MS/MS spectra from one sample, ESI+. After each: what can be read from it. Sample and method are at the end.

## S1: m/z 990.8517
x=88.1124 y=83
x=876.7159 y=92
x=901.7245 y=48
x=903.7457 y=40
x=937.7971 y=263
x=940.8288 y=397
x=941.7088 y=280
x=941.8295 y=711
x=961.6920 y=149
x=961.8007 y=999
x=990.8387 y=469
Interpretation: Ion formula probably C64H112NO6+. Class: Glycerolipids. Elutes at 10.0 min.
Peak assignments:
- m/z 903.7457 C59H99O6+ (C5H13N lost)
- m/z 937.7971 C64H105O4+ (2 H2O + NH3 lost)
- m/z 940.8288 C60H110NO6+ (C4H2 lost)
- m/z 961.8007 C62H107NO6+•
- m/z 990.8387 C64H112NO6+ precursor

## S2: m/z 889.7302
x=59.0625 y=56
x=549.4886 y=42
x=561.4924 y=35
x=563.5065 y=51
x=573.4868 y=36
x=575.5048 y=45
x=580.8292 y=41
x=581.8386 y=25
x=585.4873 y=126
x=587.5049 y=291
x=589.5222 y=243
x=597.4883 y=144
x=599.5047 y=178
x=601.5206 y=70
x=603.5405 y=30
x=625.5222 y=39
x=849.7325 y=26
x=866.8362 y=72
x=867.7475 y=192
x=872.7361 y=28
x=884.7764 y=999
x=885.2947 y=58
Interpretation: Ion formula C56H98NaO6+; adduct and structure open. This ion alone may not settle the call. Elutes at 10.1 min.

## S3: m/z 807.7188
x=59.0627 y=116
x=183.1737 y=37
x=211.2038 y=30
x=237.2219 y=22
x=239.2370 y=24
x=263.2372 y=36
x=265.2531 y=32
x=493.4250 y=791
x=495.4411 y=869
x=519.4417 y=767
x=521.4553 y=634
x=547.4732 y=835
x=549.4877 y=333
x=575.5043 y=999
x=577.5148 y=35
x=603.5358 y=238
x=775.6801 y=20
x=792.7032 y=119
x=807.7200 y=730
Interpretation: Ion formula probably C49H95N2O6+. This ion alone may not settle the call. Elutes at 9.8 min.
Peak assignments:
- m/z 493.4250 C31H57O4+
- m/z 495.4411 C31H59O4+
- m/z 519.4417 C33H59O4+
- m/z 547.4732 C35H63O4+
- m/z 549.4877 C35H65O4+
- m/z 575.5043 C37H67O4+
- m/z 603.5358 C39H71O4+
- m/z 807.7200 C49H95N2O6+ precursor

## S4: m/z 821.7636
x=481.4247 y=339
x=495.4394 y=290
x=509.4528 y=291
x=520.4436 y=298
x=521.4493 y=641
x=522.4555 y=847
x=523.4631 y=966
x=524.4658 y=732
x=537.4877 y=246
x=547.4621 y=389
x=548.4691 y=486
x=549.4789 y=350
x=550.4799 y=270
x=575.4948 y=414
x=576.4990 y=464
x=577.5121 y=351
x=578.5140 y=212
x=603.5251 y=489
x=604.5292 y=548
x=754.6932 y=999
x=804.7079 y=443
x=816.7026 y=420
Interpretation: Ion formula probably C52H101O6+. This ion alone may not settle the call. Elutes at 9.9 min.

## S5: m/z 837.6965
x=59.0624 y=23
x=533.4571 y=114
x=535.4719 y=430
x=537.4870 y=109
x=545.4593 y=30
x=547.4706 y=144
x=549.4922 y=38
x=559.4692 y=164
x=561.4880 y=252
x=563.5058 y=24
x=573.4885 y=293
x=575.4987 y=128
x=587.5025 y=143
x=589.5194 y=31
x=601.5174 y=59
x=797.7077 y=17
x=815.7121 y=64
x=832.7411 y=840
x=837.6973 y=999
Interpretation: Ion formula C52H94NaO6+; adduct and structure open. Class: Glycerolipids. This ion alone may not settle the call. Elutes at 10.0 min.

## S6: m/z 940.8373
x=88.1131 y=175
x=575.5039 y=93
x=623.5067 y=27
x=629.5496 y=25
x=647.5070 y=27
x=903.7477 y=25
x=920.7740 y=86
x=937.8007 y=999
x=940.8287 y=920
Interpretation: Ion formula probably C60H110NO6+. Elutes at 10.0 min.

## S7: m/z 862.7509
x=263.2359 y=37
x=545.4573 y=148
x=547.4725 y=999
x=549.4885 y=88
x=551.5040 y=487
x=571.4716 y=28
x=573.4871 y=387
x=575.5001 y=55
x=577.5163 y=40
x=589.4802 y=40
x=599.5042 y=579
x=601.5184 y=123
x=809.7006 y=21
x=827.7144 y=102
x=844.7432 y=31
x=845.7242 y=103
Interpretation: Ion formula probably C53H100NO7+. This spectrum alone may not be enough to confirm it. Elutes at 9.9 min.
Peak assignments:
- m/z 545.4573 C35H61O4+
- m/z 547.4725 C35H63O4+
- m/z 549.4885 C35H65O4+
- m/z 551.5040 C35H67O4+
- m/z 573.4871 C37H65O4+
- m/z 575.5001 C37H67O4+
- m/z 577.5163 C37H69O4+
- m/z 589.4802 C37H65O5+
- m/z 601.5184 C39H69O4+
- m/z 827.7144 C53H95O6+ (H2O + NH3 lost)
- m/z 845.7242 C53H97O7+ (NH3 lost)

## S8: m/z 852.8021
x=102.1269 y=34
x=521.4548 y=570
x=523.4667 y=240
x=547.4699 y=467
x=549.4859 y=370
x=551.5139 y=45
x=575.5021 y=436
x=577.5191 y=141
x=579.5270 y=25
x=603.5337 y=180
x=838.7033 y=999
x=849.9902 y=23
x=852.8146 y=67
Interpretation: Ion formula C53H106NO6+; adduct and structure open. Much of the strong signal is not assigned to this ion. Elutes at 10.0 min.

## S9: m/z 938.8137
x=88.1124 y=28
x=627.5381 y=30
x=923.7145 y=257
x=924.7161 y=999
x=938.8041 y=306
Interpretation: Ion formula probably C60H106NO6+. The selected precursor is its M+2 isotope peak. Elutes at 9.8 min.

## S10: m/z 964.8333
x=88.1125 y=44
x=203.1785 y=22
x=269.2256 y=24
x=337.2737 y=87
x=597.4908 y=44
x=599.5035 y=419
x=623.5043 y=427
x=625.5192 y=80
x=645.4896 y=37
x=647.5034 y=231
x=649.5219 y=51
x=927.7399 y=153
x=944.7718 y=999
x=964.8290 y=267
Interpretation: Ion formula probably C62H110NO6+. Much of the strong signal is not assigned to this ion. Elutes at 9.9 min.

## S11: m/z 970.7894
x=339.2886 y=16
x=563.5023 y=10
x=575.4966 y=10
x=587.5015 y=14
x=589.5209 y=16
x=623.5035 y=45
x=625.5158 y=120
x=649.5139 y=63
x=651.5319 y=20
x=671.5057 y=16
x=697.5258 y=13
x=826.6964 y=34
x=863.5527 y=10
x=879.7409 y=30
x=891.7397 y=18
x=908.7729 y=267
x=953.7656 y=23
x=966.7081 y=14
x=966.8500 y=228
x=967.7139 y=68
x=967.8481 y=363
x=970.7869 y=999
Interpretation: Ion formula probably C63H104NO6+. Elutes at 10.1 min.

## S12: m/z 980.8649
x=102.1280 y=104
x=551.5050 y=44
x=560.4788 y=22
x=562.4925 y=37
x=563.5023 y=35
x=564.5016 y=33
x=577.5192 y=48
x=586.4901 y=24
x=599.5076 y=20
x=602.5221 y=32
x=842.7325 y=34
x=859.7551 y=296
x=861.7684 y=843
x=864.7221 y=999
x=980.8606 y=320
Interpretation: Ion formula probably C63H114NO6+. Class: Glycerolipids. Elutes at 10.1 min.
Peak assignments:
- m/z 577.5192 C37H69O4+
- m/z 859.7551 C54H101NO6+•
- m/z 861.7684 C58H101O4+
- m/z 864.7221 C56H96O6+•
- m/z 980.8606 C63H114NO6+ precursor

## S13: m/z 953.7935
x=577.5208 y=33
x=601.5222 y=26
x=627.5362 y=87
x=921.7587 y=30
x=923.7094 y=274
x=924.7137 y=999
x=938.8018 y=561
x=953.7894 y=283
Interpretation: Ion formula probably C59H105N2O7+. This ion alone may not settle the call. Much of the strong signal is not assigned to this ion. Elutes at 9.8 min.

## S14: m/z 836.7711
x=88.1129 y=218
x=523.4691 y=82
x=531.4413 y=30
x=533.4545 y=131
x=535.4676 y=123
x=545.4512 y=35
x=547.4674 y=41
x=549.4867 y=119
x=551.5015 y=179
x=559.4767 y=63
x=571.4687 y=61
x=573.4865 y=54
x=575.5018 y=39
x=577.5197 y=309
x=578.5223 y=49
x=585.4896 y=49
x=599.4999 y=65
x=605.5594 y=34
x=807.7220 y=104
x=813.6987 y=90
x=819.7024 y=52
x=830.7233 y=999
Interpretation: Ion formula probably C52H102NO6+. Elutes at 9.8 min.

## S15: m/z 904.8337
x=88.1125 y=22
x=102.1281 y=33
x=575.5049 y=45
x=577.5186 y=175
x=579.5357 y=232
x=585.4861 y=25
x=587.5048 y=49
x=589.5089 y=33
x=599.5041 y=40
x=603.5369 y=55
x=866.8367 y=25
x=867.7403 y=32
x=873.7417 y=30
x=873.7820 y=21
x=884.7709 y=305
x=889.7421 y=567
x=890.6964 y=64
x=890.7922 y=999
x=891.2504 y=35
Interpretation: Ion formula probably C57H110NO6+. Elutes at 10.1 min.

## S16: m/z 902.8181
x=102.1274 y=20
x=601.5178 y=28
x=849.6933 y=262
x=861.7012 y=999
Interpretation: Ion formula probably C57H108NO6+. Elutes at 9.9 min.

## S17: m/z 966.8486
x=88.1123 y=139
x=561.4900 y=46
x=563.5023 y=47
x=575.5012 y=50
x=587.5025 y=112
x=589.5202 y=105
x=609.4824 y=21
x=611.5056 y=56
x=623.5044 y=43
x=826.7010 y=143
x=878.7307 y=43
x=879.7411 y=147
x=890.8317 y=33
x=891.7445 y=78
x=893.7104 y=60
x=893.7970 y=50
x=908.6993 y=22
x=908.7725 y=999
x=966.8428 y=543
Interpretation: Ion formula probably C62H112NO6+. Class: Glycerolipids. Elutes at 10.1 min.
Peak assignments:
- m/z 563.5023 C36H67O4+
- m/z 575.5012 C37H67O4+
- m/z 587.5025 C38H67O4+
- m/z 589.5202 C38H69O4+
- m/z 611.5056 C40H67O4+
- m/z 623.5044 C41H67O4+
- m/z 826.7010 C53H94O6+•
- m/z 879.7411 C57H99O6+ (C5H13N lost)
- m/z 893.7970 C59H105O5+ (C3H7NO lost)
- m/z 908.7725 C58H102NO6+ (C4H10 lost)
- m/z 966.8428 C62H112NO6+ precursor

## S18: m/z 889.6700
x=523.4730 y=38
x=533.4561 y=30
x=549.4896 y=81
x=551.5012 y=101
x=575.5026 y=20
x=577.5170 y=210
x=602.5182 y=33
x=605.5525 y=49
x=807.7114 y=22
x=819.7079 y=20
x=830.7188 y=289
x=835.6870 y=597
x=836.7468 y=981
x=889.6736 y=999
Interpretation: Ion formula C55H94KO6+; adduct and structure open. This ion alone may not settle the call. Elutes at 9.8 min.

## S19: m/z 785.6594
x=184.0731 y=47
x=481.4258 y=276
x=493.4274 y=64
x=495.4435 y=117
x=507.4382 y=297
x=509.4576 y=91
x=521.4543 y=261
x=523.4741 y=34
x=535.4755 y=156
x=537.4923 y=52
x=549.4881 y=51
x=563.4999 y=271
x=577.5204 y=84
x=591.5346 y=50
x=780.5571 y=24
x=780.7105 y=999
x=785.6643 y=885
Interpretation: Ion formula C48H90NaO6+; adduct and structure open. Class: Glycerolipids. This ion alone may not settle the call. Elutes at 9.9 min.
Peak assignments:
- m/z 481.4258 C30H57O4+
- m/z 493.4274 C31H57O4+
- m/z 495.4435 C31H59O4+
- m/z 509.4576 C32H61O4+
- m/z 577.5204 C37H69O4+
- m/z 785.6643 C48H90NaO6+ precursor

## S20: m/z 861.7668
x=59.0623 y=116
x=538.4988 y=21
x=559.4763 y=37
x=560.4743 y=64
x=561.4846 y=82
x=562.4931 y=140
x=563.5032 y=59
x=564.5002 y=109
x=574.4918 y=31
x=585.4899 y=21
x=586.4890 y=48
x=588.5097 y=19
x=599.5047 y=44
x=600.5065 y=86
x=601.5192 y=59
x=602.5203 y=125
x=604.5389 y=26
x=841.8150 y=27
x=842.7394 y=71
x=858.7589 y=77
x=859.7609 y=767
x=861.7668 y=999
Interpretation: Ion formula probably C53H101N2O6+. This ion alone may not settle the call. Elutes at 10.1 min.

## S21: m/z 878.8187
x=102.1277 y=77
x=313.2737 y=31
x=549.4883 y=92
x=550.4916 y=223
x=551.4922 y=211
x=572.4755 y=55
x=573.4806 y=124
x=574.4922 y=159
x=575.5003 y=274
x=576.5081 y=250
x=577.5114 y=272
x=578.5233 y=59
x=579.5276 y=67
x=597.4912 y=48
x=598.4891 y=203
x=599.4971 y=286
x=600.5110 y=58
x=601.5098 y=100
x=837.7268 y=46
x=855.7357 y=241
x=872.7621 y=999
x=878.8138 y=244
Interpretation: Ion formula probably C55H108NO6+. Much of the strong signal is not assigned to this ion. Elutes at 10.1 min.

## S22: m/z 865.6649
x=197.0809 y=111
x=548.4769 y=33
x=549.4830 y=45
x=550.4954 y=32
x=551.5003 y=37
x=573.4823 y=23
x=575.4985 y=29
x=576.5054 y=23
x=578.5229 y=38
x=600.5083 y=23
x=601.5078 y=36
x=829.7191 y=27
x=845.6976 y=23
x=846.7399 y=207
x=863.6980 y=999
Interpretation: Ion formula probably C53H94KO6+. This ion alone may not settle the call. Much of the strong signal is not assigned to this ion. Elutes at 10.0 min.

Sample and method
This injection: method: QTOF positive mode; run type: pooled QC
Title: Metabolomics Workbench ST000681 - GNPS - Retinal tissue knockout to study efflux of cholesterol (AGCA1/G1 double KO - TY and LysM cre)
